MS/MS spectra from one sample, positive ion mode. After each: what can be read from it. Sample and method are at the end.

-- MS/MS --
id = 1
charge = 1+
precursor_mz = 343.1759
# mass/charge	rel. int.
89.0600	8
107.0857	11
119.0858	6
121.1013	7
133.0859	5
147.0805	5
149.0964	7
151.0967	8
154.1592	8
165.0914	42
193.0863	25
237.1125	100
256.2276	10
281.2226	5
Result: Ion C17H27O7+, likely [M+H]+ of C17H26O7; structure open. Observed at 6.1 min.
Peaks: 89.0600 = C4H9O2+; 107.0857 = C8H11+; 119.0858 = C9H11+; 121.1013 = C9H13+; 133.0859 = C6H13O3+; 147.0805 = C10H11O+; 149.0964 = C10H13O+; 151.0967 = C6H15O4+; 165.0914 = C10H13O2+; 193.0863 = C11H13O3+; 237.1125 = C13H17O4+

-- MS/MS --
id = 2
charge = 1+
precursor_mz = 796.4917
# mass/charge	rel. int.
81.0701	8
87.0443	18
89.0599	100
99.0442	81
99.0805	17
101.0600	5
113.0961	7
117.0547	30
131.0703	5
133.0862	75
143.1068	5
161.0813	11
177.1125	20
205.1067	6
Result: Ion C35H74NO18+, likely [M+NH4]+ of C35H70O18; structure open. Observed at 6.1 min.
Peaks: 81.0701 = C6H9+; 87.0443 = C4H7O2+; 89.0599 = C4H9O2+; 99.0442 = C5H7O2+; 99.0805 = C6H11O+; 101.0600 = C5H9O2+; 113.0961 = C7H13O+; 117.0547 = C5H9O3+; 131.0703 = C6H11O3+; 133.0862 = C6H13O3+; 143.1068 = C8H15O2+; 161.0813 = C7H13O4+; 177.1125 = C8H17O4+; 205.1067 = C9H17O5+

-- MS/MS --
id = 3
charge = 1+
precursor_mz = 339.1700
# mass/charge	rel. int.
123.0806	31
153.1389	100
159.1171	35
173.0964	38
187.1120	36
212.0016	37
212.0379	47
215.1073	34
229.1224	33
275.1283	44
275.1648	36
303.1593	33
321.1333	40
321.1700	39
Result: By mass alone: 159.1171 C12H15+, 153.1389 C9H17N2+, 123.0806 C8H11O+. Formula: undetermined. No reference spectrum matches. Observed at 6.2 min.

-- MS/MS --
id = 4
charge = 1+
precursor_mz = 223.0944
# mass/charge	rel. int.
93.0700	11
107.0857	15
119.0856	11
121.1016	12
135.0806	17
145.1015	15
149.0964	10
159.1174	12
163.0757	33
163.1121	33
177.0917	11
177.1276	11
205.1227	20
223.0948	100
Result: Ion C10H16NaO4+, likely [M+Na]+ of C10H16O4; structure open. Observed at 6.3 min.
Peaks: 93.0700 = C7H9+; 107.0857 = C8H11+; 119.0856 = C9H11+; 121.1016 = C9H13+; 135.0806 = C9H11O+ (CH5NaO3 lost); 149.0964 = C10H13O+ (H3NaO3 lost); 163.0757 = C10H11O2+ (H5NaO2 lost); 223.0948 = C10H16NaO4+ precursor

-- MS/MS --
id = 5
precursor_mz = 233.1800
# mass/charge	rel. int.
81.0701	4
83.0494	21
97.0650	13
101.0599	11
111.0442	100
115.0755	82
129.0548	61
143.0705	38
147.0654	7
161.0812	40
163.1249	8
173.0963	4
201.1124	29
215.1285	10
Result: Formula: undetermined. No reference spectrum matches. Observed at 6.3 min.

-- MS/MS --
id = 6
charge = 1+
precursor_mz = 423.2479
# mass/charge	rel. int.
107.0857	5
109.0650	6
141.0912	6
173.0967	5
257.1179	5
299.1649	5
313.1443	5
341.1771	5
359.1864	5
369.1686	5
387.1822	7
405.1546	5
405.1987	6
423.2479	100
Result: Ion C20H36N2NaO6+, likely [M+Na]+ of C20H36N2O6; structure open. This ion alone may not settle the call. Observed at 6.3 min.
Peaks: 107.0857 = C8H11+; 109.0650 = C7H9O+; 141.0912 = C8H13O2+; 173.0967 = C12H13O+; 299.1649 = C19H23O3+; 423.2479 = C20H36N2NaO6+ precursor

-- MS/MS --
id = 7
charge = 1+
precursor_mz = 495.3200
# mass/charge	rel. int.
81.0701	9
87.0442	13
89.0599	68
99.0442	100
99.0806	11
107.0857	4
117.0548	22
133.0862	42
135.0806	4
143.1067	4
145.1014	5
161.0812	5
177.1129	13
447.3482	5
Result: By mass alone: 161.0812 C7H13O4+, 133.0862 C6H13O3+, 117.0548 C5H9O3+, 99.0806 C6H11O+, 99.0442 C5H7O2+, 89.0599 C4H9O2+, 87.0442 C4H7O2+, 81.0701 C6H9+. Ranked ion formulas (unconfirmed): C23H48N2O7P+, score 0.10. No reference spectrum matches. Observed at 6.4 min.

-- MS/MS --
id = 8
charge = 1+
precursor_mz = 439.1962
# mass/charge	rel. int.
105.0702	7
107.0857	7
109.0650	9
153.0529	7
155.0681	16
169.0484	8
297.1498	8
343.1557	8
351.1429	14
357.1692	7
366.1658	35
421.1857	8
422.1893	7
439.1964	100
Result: Ion formula probably C22H31O9+. This ion alone may not settle the call. Observed at 6.4 min.
Peaks: 105.0702 = C8H9+; 107.0857 = C8H11+; 109.0650 = C7H9O+; 297.1498 = C19H21O3+; 343.1557 = C20H23O5+ (C2H8O4 lost); 357.1692 = C21H25O5+ (CH6O4 lost); 421.1857 = C22H29O8+ (H2O lost); 439.1964 = C22H31O9+ precursor

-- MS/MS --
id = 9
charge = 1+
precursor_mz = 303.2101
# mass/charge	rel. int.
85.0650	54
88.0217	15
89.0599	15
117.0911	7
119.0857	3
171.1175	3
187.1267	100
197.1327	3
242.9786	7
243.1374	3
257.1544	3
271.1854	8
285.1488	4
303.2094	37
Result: By mass alone: 117.0911 C6H13O2+, 89.0599 C4H9O2+, 85.0650 C5H9O+. Formula: undetermined. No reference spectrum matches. Observed at 6.4 min.

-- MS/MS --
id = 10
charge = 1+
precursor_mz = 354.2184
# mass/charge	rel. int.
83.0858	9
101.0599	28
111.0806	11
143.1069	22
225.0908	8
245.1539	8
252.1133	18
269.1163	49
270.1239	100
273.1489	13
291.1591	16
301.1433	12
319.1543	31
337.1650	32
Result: By mass alone: 143.1069 C8H15O2+, 111.0806 C7H11O+, 101.0599 C5H9O2+, 83.0858 C6H11+. Formula: undetermined. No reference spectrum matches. Observed at 6.4 min.

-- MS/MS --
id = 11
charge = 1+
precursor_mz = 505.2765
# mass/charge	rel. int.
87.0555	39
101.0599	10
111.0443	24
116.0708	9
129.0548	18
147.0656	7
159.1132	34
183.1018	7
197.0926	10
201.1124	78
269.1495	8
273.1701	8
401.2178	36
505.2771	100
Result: Ranked ion formulas (unconfirmed): C23H41N2O10+, score 0.75. Assuming C23H41N2O10+: fragments: 401.2178 C20H33O8+, 273.1701 C14H25O5+, 269.1495 C13H21N2O4+, 201.1124 C10H17O4+, 197.0926 C9H13N2O3+, 183.1018 C10H15O3+, 159.1132 C7H15N2O2+, 147.0656 C6H11O4+, 129.0548 C6H9O3+, 116.0708 C5H10NO2+, 111.0443 C6H7O2+, 101.0599 C5H9O2+, 87.0555 C3H7N2O+. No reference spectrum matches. Observed at 6.5 min.

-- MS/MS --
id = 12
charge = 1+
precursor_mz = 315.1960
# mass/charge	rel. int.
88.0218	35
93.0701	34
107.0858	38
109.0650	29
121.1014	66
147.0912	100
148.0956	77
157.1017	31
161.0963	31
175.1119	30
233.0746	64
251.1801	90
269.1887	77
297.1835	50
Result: Composition C20H27O3+; not identified further. Observed at 6.5 min.
Peaks: 93.0701 = C7H9+; 107.0858 = C8H11+; 109.0650 = C7H9O+; 121.1014 = C9H13+; 157.1017 = C12H13+; 161.0963 = C11H13O+; 175.1119 = C12H15O+; 251.1801 = C19H23+ (CH2O2 + H2O lost)

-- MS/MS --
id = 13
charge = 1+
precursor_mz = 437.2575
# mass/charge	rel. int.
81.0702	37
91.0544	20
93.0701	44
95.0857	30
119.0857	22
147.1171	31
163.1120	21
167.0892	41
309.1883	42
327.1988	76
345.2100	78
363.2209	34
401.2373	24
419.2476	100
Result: Ion formula probably C21H41O7S+. Observed at 6.6 min.
Peaks: 81.0702 = C6H9+; 91.0544 = C7H7+; 93.0701 = C7H9+; 95.0857 = C7H11+; 119.0857 = C9H11+; 147.1171 = C11H15+; 163.1120 = C11H15O+; 167.0892 = C10H15S+; 309.1883 = C18H29O2S+; 327.1988 = C18H31O3S+; 345.2100 = C18H33O4S+ (C3H8O3 lost); 363.2209 = C18H35O5S+ (C3H6O2 lost); 401.2373 = C21H37O5S+ (2 H2O lost); 419.2476 = C21H39O6S+ (H2O lost)

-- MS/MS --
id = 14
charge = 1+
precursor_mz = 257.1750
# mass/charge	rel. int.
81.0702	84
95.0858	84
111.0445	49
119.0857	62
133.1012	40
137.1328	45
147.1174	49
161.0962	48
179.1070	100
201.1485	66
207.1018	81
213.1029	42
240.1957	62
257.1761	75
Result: Ion C14H25O4+, likely [M+H]+ of C14H24O4; structure open. Observed at 6.6 min.
Peaks: 81.0702 = C6H9+; 95.0858 = C7H11+; 111.0445 = C6H7O2+; 119.0857 = C9H11+; 133.1012 = C10H13+; 137.1328 = C10H17+; 147.1174 = C11H15+; 161.0962 = C11H13O+ (C3H12O3 lost); 179.1070 = C11H15O2+ (C3H10O2 lost); 201.1485 = C11H21O3+ (C3H4O lost); 257.1761 = C14H25O4+ precursor

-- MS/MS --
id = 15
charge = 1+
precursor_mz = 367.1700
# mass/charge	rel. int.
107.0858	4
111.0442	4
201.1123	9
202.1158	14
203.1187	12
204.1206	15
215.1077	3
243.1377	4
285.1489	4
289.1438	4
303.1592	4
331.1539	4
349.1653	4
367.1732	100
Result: By mass alone: 111.0442 C6H7O2+, 107.0858 C8H11+. Formula: undetermined. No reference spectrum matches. Observed at 6.7 min.

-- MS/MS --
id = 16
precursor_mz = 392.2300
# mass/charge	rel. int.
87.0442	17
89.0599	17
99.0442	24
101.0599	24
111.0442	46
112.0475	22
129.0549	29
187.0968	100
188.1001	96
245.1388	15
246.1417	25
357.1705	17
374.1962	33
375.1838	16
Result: By mass alone: 129.0549 C6H9O3+, 111.0442 C6H7O2+, 101.0599 C5H9O2+, 99.0442 C5H7O2+, 89.0599 C4H9O2+, 87.0442 C4H7O2+. Formula: undetermined. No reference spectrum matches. Observed at 6.7 min.

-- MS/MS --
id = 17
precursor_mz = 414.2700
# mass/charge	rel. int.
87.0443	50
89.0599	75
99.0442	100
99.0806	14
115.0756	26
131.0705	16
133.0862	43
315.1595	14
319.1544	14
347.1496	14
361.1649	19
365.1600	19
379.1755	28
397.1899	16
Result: Ion formula probably C18H40NO9+. Observed at 6.8 min.
Peaks: 87.0443 = C4H7O2+; 89.0599 = C4H9O2+; 99.0442 = C5H7O2+; 99.0806 = C6H11O+; 115.0756 = C6H11O2+; 131.0705 = C6H11O3+; 133.0862 = C6H13O3+

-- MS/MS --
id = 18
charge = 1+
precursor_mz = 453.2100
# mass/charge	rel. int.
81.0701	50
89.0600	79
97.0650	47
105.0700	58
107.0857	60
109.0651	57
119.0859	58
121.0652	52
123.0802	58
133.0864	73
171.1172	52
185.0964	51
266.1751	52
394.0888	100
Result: Ion formula probably C21H34NaO9+. This ion alone may not settle the call. Observed at 6.8 min.
Peaks: 81.0701 = C6H9+; 89.0600 = C4H9O2+; 97.0650 = C6H9O+; 105.0700 = C8H9+; 107.0857 = C8H11+; 109.0651 = C7H9O+; 119.0859 = C9H11+; 121.0652 = C8H9O+; 123.0802 = C8H11O+; 133.0864 = C6H13O3+; 171.1172 = C13H15+; 185.0964 = C13H13O+

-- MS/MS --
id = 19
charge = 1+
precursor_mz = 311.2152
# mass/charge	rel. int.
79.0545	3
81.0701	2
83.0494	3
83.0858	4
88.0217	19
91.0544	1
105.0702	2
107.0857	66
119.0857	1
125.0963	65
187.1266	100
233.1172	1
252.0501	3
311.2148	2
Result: By mass alone: 125.0963 C8H13O+, 107.0857 C8H11+. Ranked ion formulas (unconfirmed): C17H31N2OS+, score 0.13. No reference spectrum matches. Observed at 7.0 min.

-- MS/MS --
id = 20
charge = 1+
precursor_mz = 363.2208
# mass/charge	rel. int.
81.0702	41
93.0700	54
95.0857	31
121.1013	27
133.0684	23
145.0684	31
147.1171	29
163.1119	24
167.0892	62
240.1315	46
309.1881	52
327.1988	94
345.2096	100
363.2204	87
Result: Ion formula probably C18H35O5S+. Observed at 7.0 min.
Peaks: 81.0702 = C6H9+; 93.0700 = C7H9+; 95.0857 = C7H11+; 121.1013 = C9H13+; 133.0684 = C6H13OS+; 145.0684 = C7H13OS+; 147.1171 = C11H15+; 163.1119 = C11H15O+; 167.0892 = C10H15S+; 309.1881 = C18H29O2S+ (3 H2O lost); 327.1988 = C18H31O3S+ (2 H2O lost); 345.2096 = C18H33O4S+ (H2O lost); 363.2204 = C18H35O5S+ precursor

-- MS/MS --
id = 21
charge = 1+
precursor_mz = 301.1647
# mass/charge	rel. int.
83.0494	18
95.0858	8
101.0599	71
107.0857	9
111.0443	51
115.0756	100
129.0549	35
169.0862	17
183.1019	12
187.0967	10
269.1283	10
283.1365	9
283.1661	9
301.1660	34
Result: Ion formula probably C15H25O6+. This ion alone may not settle the call. Observed at 7.1 min.
Peaks: 83.0494 = C5H7O+; 95.0858 = C7H11+; 101.0599 = C5H9O2+; 107.0857 = C8H11+; 111.0443 = C6H7O2+; 115.0756 = C6H11O2+; 129.0549 = C6H9O3+; 169.0862 = C9H13O3+; 183.1019 = C10H15O3+; 187.0967 = C9H15O4+; 301.1660 = C15H25O6+ precursor

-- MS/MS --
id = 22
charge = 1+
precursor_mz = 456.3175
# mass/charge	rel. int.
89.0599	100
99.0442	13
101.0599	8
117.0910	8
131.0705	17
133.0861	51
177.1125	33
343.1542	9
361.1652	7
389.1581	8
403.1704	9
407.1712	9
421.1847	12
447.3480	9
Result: Ion C21H46NO9+, likely [M+NH4]+ of C21H42O9; structure open. Class: Fatty Acyls. A better scan would help confirm this. Observed at 7.1 min.
Peaks: 89.0599 = C4H9O2+; 99.0442 = C5H7O2+; 101.0599 = C5H9O2+; 117.0910 = C6H13O2+; 131.0705 = C6H11O3+; 133.0861 = C6H13O3+; 177.1125 = C8H17O4+

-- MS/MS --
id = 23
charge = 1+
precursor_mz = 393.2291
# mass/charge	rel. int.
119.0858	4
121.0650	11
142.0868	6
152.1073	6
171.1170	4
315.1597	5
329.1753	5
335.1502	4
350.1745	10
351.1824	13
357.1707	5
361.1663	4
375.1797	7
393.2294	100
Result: Precursor loses C3H6 to 351.1824. By mass alone: 171.1170 C13H15+, 152.1073 C9H14NO+, 142.0868 C7H12NO2+, 121.0650 C8H9O+, 119.0858 C9H11+. Ranked ion formulas (unconfirmed): C23H29N4O2+, score 0.31. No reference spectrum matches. Observed at 7.2 min.

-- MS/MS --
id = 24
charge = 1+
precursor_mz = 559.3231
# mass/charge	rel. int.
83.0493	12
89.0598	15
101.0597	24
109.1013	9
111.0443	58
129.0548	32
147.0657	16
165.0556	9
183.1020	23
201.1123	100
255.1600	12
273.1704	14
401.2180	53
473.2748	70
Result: By mass alone: 147.0657 C6H11O4+, 129.0548 C6H9O3+, 111.0443 C6H7O2+, 109.1013 C8H13+, 101.0597 C5H9O2+, 89.0598 C4H9O2+, 83.0493 C5H7O+. Formula: undetermined. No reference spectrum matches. Observed at 7.2 min.

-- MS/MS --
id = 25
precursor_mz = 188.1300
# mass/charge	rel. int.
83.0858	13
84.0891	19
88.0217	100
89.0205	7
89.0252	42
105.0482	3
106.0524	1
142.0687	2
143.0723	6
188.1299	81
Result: [M+H]+ of C9H18N2S, probably 3-cyclohexyl-1,1-dimethylthiourea, CN(C)C(=S)NC1CCCCC1. What was isolated is the M+1 isotope of that ion. Observed at 7.3 min.

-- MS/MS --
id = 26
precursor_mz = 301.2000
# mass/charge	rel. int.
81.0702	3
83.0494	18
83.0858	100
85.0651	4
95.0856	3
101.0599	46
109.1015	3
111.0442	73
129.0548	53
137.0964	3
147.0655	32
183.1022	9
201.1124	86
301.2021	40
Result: By mass alone: 147.0655 C6H11O4+, 129.0548 C6H9O3+, 111.0442 C6H7O2+, 101.0599 C5H9O2+, 83.0858 C6H11+, 83.0494 C5H7O+. Formula: undetermined. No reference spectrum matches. Observed at 7.3 min.

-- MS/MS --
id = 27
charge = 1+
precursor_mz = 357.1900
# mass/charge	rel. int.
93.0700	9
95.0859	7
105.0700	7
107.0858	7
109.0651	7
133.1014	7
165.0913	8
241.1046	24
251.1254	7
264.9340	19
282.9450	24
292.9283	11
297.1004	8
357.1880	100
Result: By mass alone: 133.1014 C10H13+, 109.0651 C7H9O+, 107.0858 C8H11+, 105.0700 C8H9+, 95.0859 C7H11+, 93.0700 C7H9+. Formula: undetermined. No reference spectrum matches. Observed at 7.4 min.

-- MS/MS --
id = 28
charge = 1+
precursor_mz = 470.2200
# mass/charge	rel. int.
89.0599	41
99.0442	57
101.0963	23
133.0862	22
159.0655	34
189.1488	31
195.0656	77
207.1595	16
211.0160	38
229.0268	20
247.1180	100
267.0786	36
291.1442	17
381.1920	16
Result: By mass alone: 159.0655 C7H11O4+, 133.0862 C6H13O3+, 101.0963 C6H13O+, 99.0442 C5H7O2+, 89.0599 C4H9O2+. Formula: undetermined. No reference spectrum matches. Observed at 7.4 min.

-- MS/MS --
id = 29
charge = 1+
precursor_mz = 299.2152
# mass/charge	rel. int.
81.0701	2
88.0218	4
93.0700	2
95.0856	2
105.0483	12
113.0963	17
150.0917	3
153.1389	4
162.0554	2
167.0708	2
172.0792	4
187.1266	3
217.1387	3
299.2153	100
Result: By mass alone: 153.1389 C9H17N2+, 113.0963 C7H13O+, 95.0856 C7H11+, 93.0700 C7H9+, 81.0701 C6H9+. Ranked ion formulas (unconfirmed): C16H31N2OS+, score 0.09. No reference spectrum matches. Observed at 7.5 min.

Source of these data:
Source given for the study: environmental samples
Acquired on: Q Exactive
Study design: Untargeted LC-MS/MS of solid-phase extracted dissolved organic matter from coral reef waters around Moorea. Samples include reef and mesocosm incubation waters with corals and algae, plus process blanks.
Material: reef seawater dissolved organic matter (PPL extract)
Setting: coral reef, Moorea
Extract: solid-phase extraction (PPL)
Study: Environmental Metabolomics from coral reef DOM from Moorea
